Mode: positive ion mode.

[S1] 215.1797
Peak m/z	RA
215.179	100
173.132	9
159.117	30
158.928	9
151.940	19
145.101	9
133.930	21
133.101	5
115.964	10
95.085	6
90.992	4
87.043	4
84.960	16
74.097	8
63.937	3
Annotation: The ion is C16H23+. May be an in-source fragment. It comes off at 414 s.

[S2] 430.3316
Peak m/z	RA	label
392.688	5
311.294	10	C20H39O2+
166.087	71	C9H12NO2+
120.081	100	C8H10N+
52.065	3
Annotation: Ion C27H44NO3+, likely [M+H]+ of C27H43NO3; structure open. Class: Carboxylic acids and derivatives. It comes off at 495 s.

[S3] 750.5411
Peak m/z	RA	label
164.009	83	C2H8NNaO4P+
145.998	16	C2H6NNaO3P+
135.118	5
133.102	5	C10H13+
121.101	5	C9H13+
120.966	100
119.086	5	C9H11+
109.102	12	C8H13+
97.101	15	C7H13+
97.065	5	C6H9O+
95.086	21	C7H11+
93.070	5	C7H9+
83.086	13	C6H11+
81.070	23	C6H9+
81.034	6	C5H5O+
69.070	18	C5H9+
67.055	17	C5H7+
55.055	7	C4H7+
Annotation: The ion is C41H78NNaO7P+. Class: Glycerophospholipids. It comes off at 552 s.

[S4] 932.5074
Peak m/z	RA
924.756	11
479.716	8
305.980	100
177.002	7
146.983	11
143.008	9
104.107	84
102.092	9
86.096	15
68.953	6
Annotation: Small ions: 104.107 C5H14NO+, 102.092 C5H12NO+, 86.096 C5H12N+. Possible markers: 104.107 (choline). It comes off at 574 s.

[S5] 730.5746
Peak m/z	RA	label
670.375	7
576.892	7
392.292	28	C20H43NO4P+
367.321	36	C23H43O3+
340.291	9
339.291	100	C21H39O3+
266.283	9
216.019	6
136.866	9
121.101	28	C9H13+
107.002	8
97.101	8	C7H13+
95.086	16	C7H11+
83.086	13	C6H11+
81.070	13	C6H9+
69.070	26	C5H9+
57.070	8	C4H9+
52.032	6
Annotation: The ion is C41H81NO7P+. Class: Glycerophospholipids. This scan alone may not settle the call. It comes off at 702 s.

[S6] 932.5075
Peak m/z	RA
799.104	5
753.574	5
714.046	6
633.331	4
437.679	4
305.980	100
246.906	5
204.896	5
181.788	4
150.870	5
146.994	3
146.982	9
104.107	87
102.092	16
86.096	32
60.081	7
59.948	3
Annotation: Small ions: 104.107 C5H14NO+, 102.092 C5H12NO+, 86.096 C5H12N+, 60.081 C3H10N+. Possible markers: 104.107 (choline), 86.096 (leucine or isoleucine immonium). It comes off at 703 s.

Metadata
Source: Mus musculus
MS platform: Q Exactive
Preparation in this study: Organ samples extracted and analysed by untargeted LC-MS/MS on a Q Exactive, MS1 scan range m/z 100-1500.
Sex: female
Study: ABX 3D Mouse Plates 22-28
Tags: 3DMouse
